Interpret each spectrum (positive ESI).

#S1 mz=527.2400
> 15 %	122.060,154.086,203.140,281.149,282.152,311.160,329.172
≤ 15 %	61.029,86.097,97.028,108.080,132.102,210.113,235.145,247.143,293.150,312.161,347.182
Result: Ion C21H39N2O13+, likely [M+H]+ of C21H38N2O13; structure open. (p = 0.74). Observed at 37 s.
Annotated peaks: m/z 97.028 C5H5O2+ | m/z 122.060 C7H8NO+ | m/z 132.102 C6H14NO2+ | m/z 154.086 C8H12NO2+ | m/z 203.140 C9H19N2O3+ | m/z 210.113 C11H16NO3+ | m/z 235.145 C13H19N2O2+ | m/z 281.149 C14H21N2O4+ | m/z 329.172 C15H25N2O6+ | m/z 347.182 C15H27N2O7+

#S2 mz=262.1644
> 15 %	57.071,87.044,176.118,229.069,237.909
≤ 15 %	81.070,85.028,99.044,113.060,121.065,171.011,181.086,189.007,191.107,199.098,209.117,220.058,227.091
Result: Tentative composition C12H24NO5+. (p = 0.59). Observed at 39 s.
Annotated peaks: m/z 57.071 C4H9+ | m/z 81.070 C6H9+ | m/z 85.028 C4H5O2+ | m/z 87.044 C4H7O2+ | m/z 99.044 C5H7O2+ | m/z 113.060 C6H9O2+ | m/z 121.065 C8H9O+ | m/z 181.086 C10H13O3+ | m/z 191.107 C12H15O2+ | m/z 199.098 C10H15O4+ | m/z 209.117 C12H17O3+

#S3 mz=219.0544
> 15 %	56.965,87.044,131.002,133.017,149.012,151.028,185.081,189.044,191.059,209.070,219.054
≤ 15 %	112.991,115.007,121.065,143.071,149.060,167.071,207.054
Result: Probably not a sample metabolite as such: calcium adduct ion, CaC7H15O5+. A better scan would help confirm this. (p = 0.95). Observed at 41 s.

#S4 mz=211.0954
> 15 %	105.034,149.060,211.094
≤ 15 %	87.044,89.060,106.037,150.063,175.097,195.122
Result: Tentatively 2-(2-Hydroxyethoxy)ethyl benzoate, O=C(OCCOCCO)c1ccccc1 (C11H14O4, [M+H]+). A better scan would help confirm this. (p = 0.58). Observed at 42 s.
Structure candidates for C11H14O4 [M+H]+, most likely first: 2-(2-Hydroxyethoxy)ethyl benzoate, O=C(OCCOCCO)c1ccccc1, p=0.58 | other, p=0.42
Annotated peaks: m/z 87.044 C4H7O2+ | m/z 89.060 C4H9O2+ | m/z 105.034 C7H5O+ | m/z 149.060 C9H9O2+

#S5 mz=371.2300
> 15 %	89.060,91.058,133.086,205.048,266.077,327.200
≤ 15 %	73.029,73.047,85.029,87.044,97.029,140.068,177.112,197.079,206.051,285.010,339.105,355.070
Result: [M+H]+ of C16H34O9; probably Octaethylene glycol, OCCOCCOCCOCCOCCOCCOCCOCCO or a near isomer. Class: Organooxygen compounds. (p = 0.85). Observed at 34 s.
Structure candidates for C16H34O9 [M+H]+, most likely first: Octaethylene glycol, OCCOCCOCCOCCOCCOCCOCCOCCO, p=0.50 | other, p=0.50
Annotated peaks: m/z 73.029 C3H5O2+ | m/z 87.044 C4H7O2+ | m/z 89.060 C4H9O2+ | m/z 133.086 C6H13O3+ | m/z 177.112 C8H17O4+ | m/z 327.200 C14H31O8+

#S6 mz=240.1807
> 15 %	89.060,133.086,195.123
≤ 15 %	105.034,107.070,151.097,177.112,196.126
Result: Likely 3,6,9,12-Tetraoxatetradecan-1-ol, CCOCCOCCOCCOCCO (C10H22O5, [M+NH4]+). Class: Organooxygen compounds. (p = 0.73). Observed at 34 s.
Structure candidates for C10H22O5 [M+NH4]+, most likely first: 3,6,9,12-Tetraoxatetradecan-1-ol, CCOCCOCCOCCOCCO, p=0.73 | other, p=0.27
Annotated peaks: m/z 89.060 C4H9O2+ | m/z 107.070 C4H11O3+ | m/z 151.097 C6H15O4+ | m/z 177.112 C8H17O4+ | m/z 195.123 C8H19O5+

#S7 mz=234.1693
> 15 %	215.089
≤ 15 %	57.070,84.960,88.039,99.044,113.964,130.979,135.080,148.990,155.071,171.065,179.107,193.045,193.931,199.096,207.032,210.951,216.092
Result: Tentative composition C11H24NO4+. A better scan would help confirm this. Observed at 35 s.

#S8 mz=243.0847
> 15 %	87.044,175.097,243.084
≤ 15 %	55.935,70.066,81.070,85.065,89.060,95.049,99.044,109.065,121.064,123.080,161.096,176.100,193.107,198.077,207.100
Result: Tentative composition C11H15O6+. A better scan would help confirm this. (p = 0.56). Observed at 41 s.
Structure candidates for C11H14O6 [M+H]+, most likely first: 2,3-dihydroxy-1-(4-hydroxy-3,5-dimethoxyphenyl)propan-1-one, COc1cc(C(=O)C(O)CO)cc(OC)c1O, p=0.08 | COC(=O)C1=COC2OCC3(O)C(O)CC1C23, p=0.05 | other, p=0.87
Annotated peaks: m/z 81.070 C6H9+ | m/z 85.065 C5H9O+ | m/z 87.044 C4H7O2+ | m/z 89.060 C4H9O2+ | m/z 95.049 C6H7O+ | m/z 99.044 C5H7O2+ | m/z 109.065 C7H9O+ | m/z 121.064 C8H9O+ | m/z 123.080 C8H11O+ | m/z 243.084 C11H15O6+ (precursor)

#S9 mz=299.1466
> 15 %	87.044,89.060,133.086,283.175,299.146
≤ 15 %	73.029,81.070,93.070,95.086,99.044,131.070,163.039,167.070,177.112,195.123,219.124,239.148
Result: Tentative composition C13H24NaO6+. A better scan would help confirm this. (p = 0.80). Observed at 37 s.
Annotated peaks: m/z 81.070 C6H9+ | m/z 87.044 C4H7O2+ | m/z 89.060 C4H9O2+ | m/z 95.086 C7H11+ | m/z 131.070 C6H11O3+ | m/z 133.086 C6H13O3+ | m/z 177.112 C8H17O4+ | m/z 195.123 C8H19O5+ | m/z 219.124 C10H19O5+ | m/z 239.148 C10H23O6+ | m/z 299.146 C13H24NaO6+ (precursor)

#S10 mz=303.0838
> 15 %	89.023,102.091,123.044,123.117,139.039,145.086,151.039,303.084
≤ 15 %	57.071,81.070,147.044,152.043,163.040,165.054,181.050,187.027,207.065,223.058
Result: Tentative composition C14H16NaO6+. This ion alone may not settle the call. (p = 0.65). Observed at 42 s.
Annotated peaks: m/z 57.071 C4H9+ | m/z 81.070 C6H9+ | m/z 89.023 C3H5O3+ | m/z 123.044 C7H7O2+ | m/z 139.039 C7H7O3+ | m/z 145.086 C7H13O3+ | m/z 147.044 C9H7O2+ | m/z 151.039 C8H7O3+ | m/z 163.040 C9H7O3+ | m/z 165.054 C9H9O3+ | m/z 181.050 C9H9O4+ | m/z 207.065 C11H11O4+ | m/z 223.058 C9H12NaO5+ | m/z 303.084 C14H16NaO6+ (precursor)

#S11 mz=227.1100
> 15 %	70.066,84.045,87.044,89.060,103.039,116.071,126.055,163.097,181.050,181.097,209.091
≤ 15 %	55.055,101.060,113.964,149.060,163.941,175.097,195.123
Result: Small ions: 116.071 C5H10NO2+, 89.060 C4H9O2+, 87.044 C4H7O2+, 84.045 C4H6NO+, 70.066 C4H8N+, 55.055 C4H7+. Commonly read as 89.060 (polyethylene glycol unit), 84.045 (glutamate or glutamine fragment), 70.066 (proline immonium), though other structures fit. Observed at 36 s.

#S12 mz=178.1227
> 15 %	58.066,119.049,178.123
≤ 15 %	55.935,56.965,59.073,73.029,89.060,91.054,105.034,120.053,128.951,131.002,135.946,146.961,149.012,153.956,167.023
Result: Ion C11H16NO+, likely [M]+ of C11H16NO; structure open. (p = 0.83). Observed at 37 s.
Structure candidates for C11H16NO [M]+, most likely first: trimethyl(phenacyl)azanium, C[N+](C)(C)CC(=O)c1ccccc1, p=0.52 | other, p=0.48
Annotated peaks: m/z 58.066 C3H8N+ | m/z 91.054 C7H7+ | m/z 105.034 C7H5O+ | m/z 119.049 C8H7O+ | m/z 178.123 C11H16NO+ (precursor)

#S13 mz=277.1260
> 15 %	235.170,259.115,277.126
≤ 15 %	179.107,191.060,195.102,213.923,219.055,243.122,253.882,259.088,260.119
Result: Ion C10H22NaO7+, likely [M+Na]+ of C10H22O7; structure open. A better scan would help confirm this. (p = 0.71). Observed at 40 s.
Annotated peaks: m/z 259.115 C10H20NaO6+ | m/z 277.126 C10H22NaO7+ (precursor)

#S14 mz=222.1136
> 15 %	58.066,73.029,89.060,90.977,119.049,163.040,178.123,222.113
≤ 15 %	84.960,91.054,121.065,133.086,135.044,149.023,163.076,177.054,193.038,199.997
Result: Tentative composition C12H16NO3+. (p = 0.61). Observed at 37 s.
Annotated peaks: m/z 58.066 C3H8N+ | m/z 73.029 C3H5O2+ | m/z 91.054 C7H7+ | m/z 119.049 C8H7O+ | m/z 121.065 C8H9O+ | m/z 135.044 C8H7O2+ | m/z 149.023 C8H5O3+ | m/z 163.040 C9H7O3+ | m/z 163.076 C10H11O2+ | m/z 177.054 C10H9O3+ | m/z 178.123 C11H16NO+ | m/z 222.113 C12H16NO3+ (precursor)

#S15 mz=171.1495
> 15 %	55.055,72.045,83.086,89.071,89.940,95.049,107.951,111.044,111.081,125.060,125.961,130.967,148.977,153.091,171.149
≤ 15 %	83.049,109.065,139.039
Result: Tentative composition C9H19N2O+. A better scan would help confirm this. Some main peaks are unassigned, so the spectrum may be mixed. Observed at 40 s.

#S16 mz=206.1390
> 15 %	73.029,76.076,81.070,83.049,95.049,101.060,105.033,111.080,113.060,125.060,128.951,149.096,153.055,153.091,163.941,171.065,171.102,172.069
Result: Tentative composition C9H20NO4+. (p = 0.81). Observed at 38 s.
Annotated peaks: m/z 73.029 C3H5O2+ | m/z 81.070 C6H9+ | m/z 83.049 C5H7O+ | m/z 95.049 C6H7O+ | m/z 101.060 C5H9O2+ | m/z 105.033 C7H5O+ | m/z 111.080 C7H11O+ | m/z 113.060 C6H9O2+ | m/z 125.060 C7H9O2+ | m/z 153.091 C9H13O2+ | m/z 171.102 C9H15O3+

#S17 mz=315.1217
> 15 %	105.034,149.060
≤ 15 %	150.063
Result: Likely Diethylene glycol dibenzoate, O=C(OCCOCCOC(=O)c1ccccc1)c1ccccc1 (C18H18O5, [M+H]+). (p = 0.84). Observed at 34 s.
Structure candidates for C18H18O5 [M+H]+, most likely first: Diethylene glycol dibenzoate, O=C(OCCOCCOC(=O)c1ccccc1)c1ccccc1, p=0.84 | other, p=0.16
Annotated peaks: m/z 105.034 C7H5O+ benzoyl | m/z 149.060 C9H9O2+

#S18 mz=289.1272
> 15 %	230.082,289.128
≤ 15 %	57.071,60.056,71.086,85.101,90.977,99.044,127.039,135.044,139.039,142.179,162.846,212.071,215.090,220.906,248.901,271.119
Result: Small ions: 71.086 C5H11+, 57.071 C4H9+. Observed at 38 s.

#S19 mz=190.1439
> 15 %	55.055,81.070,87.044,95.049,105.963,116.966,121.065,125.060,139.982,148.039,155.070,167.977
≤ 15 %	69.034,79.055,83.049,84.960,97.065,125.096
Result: Tentative composition C9H20NO3+. Some main peaks are unassigned, so the spectrum may be mixed. Observed at 38 s.

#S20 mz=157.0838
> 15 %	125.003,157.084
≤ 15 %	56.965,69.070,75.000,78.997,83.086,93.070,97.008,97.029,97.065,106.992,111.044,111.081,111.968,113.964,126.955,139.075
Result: Tentative composition C6H14NaO3+. Observed at 43 s.

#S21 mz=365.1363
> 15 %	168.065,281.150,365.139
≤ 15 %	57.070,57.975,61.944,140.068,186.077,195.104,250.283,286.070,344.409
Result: Tentative composition C20H22NaO5+. A better scan would help confirm this. Observed at 35 s.

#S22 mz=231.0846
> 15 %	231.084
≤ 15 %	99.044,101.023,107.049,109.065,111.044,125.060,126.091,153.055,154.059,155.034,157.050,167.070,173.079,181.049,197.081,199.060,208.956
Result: Ion C8H16NaO6+, likely [M+Na]+ of C8H16O6; structure open. A better scan would help confirm this. (p = 0.82). Observed at 34 s.
Annotated peaks: m/z 99.044 C5H7O2+ | m/z 101.023 C4H5O3+ | m/z 107.049 C7H7O+ | m/z 109.065 C7H9O+ | m/z 111.044 C6H7O2+ | m/z 125.060 C7H9O2+ | m/z 153.055 C8H9O3+ | m/z 157.050 C7H9O4+ | m/z 173.079 C6H14NaO4+ | m/z 231.084 C8H16NaO6+ (precursor)

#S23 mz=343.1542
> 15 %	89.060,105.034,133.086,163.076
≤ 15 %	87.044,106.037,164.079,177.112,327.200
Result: Tentatively Di(propylene glycol) dibenzoate, CC(COCC(C)OC(=O)c1ccccc1)OC(=O)c1ccccc1 (C20H22O5, [M+H]+). Class: Benzene and substituted derivatives. (p = 0.59). Observed at 40 s.
Structure candidates for C20H22O5 [M+H]+, most likely first: Di(propylene glycol) dibenzoate, CC(COCC(C)OC(=O)c1ccccc1)OC(=O)c1ccccc1, p=0.59 | 2-(2-benzoyloxypropoxy)propyl benzoate, CC(COC(=O)c1ccccc1)OCC(C)OC(=O)c1ccccc1, p=0.11 | 3-(3-benzoyloxypropoxy)propyl benzoate, O=C(OCCCOCCCOC(=O)c1ccccc1)c1ccccc1, p=0.10 | 2-(1-benzoyloxypropan-2-yloxy)propyl benzoate, CC(COC(=O)c1ccccc1)OC(C)COC(=O)c1ccccc1, p=0.09 | other, p=0.11
Annotated peaks: m/z 87.044 C4H7O2+ | m/z 105.034 C7H5O+ | m/z 163.076 C10H11O2+

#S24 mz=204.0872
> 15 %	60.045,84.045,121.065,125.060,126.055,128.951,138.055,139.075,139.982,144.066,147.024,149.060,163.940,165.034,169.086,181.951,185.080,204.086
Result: Ion formula C8H14NO5+; adduct and structure open. Observed at 41 s.

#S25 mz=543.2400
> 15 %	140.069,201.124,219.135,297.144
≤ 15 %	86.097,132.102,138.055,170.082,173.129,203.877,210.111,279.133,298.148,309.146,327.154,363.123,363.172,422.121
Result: Precursor loses C12H20O10 to 219.135. Small ions: 86.097 C5H12N+. Observed at 35 s.

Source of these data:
Source: Homo sapiens
Mass spectrometer: Q Exactive
Study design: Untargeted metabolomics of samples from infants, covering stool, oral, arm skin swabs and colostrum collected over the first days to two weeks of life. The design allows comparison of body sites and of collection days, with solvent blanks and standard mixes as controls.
Sample metadata: method: C18 reverse phase, positive ESI, Q Exactive; extract: ethanol-water (9:1); material: feces; time: day 8
